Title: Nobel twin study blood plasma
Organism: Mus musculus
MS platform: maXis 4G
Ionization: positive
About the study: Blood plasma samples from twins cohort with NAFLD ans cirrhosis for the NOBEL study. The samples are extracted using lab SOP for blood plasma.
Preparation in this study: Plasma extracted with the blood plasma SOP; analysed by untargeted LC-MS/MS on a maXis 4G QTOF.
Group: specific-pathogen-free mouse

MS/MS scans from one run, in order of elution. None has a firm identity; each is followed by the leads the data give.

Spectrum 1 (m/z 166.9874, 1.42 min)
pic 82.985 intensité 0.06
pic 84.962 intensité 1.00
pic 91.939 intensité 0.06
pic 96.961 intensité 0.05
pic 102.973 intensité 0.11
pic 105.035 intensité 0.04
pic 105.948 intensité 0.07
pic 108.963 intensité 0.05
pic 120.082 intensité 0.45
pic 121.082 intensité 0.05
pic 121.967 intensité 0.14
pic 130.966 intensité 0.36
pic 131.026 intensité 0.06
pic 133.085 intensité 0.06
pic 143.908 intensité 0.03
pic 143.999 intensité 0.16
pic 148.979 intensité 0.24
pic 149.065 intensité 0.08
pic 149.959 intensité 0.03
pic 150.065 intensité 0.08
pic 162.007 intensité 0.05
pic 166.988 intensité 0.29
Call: Likely inorganic or metal-containing ion.

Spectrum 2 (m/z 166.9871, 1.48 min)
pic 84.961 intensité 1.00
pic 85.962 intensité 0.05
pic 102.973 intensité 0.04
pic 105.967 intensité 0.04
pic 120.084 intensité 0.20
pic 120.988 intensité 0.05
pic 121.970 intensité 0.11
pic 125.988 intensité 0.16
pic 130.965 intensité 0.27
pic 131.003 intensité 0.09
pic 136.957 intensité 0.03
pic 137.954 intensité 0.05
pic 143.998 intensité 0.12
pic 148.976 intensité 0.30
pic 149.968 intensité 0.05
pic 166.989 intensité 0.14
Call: Likely inorganic or metal-containing ion.

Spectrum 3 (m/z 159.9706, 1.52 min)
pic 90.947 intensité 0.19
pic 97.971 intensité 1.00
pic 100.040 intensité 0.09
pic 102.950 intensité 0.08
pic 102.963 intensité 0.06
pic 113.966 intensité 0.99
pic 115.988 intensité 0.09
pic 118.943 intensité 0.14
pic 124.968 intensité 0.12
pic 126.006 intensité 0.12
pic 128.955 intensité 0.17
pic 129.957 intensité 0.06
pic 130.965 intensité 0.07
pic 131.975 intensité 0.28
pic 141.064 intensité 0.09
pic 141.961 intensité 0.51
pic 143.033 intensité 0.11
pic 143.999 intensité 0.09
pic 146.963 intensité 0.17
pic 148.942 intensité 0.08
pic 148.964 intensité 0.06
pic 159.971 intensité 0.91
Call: Likely inorganic or metal-containing ion.

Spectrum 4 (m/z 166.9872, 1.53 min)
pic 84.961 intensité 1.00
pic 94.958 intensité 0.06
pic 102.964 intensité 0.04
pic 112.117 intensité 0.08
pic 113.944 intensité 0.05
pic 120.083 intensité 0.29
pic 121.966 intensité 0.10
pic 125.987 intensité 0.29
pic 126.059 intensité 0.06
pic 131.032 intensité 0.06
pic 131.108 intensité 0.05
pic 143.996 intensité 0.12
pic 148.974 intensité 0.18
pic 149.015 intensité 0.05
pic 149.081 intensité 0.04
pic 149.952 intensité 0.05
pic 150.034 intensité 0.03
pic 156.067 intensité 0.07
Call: Likely inorganic or metal-containing ion.

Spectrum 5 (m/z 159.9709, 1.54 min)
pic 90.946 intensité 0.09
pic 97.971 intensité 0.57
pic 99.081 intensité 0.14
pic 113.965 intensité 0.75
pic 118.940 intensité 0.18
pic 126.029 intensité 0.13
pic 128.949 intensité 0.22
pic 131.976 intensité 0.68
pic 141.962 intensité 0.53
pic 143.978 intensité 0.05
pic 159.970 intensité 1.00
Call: Likely inorganic or metal-containing ion.

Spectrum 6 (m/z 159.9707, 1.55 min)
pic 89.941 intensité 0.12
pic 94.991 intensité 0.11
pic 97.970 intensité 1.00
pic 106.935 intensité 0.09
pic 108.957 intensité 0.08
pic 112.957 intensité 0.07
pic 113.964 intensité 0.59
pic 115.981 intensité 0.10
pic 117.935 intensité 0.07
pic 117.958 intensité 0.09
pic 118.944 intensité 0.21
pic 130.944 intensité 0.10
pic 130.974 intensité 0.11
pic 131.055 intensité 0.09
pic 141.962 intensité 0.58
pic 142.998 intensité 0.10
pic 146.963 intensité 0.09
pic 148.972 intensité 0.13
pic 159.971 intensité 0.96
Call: Best ion formula, uncertain: C4H2NO4S+. A better scan would help confirm this.
Peak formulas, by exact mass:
  97.970: C3NOS+ (CH2O3 lost)
  113.964: C3NO2S+ (CH2O2 lost)
  115.981: C3H2NO2S+ (CO2 lost)
  159.971: C4H2NO4S+ precursor

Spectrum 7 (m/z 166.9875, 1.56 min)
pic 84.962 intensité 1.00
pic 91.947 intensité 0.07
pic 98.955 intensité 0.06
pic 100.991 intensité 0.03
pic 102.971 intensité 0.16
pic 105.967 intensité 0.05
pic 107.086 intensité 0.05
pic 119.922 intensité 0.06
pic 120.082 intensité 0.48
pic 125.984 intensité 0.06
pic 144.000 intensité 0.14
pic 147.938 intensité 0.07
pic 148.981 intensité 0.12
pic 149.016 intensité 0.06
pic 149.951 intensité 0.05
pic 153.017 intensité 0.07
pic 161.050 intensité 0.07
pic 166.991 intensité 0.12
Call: Likely inorganic or metal-containing ion.

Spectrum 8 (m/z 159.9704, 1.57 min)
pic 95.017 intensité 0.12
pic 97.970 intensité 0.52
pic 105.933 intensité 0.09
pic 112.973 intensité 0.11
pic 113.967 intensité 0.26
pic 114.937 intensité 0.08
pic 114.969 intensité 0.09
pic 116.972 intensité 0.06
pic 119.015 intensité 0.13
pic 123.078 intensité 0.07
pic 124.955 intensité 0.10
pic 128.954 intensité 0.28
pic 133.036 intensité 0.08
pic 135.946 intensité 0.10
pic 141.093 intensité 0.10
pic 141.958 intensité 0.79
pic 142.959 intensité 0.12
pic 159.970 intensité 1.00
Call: Likely inorganic or metal-containing ion.
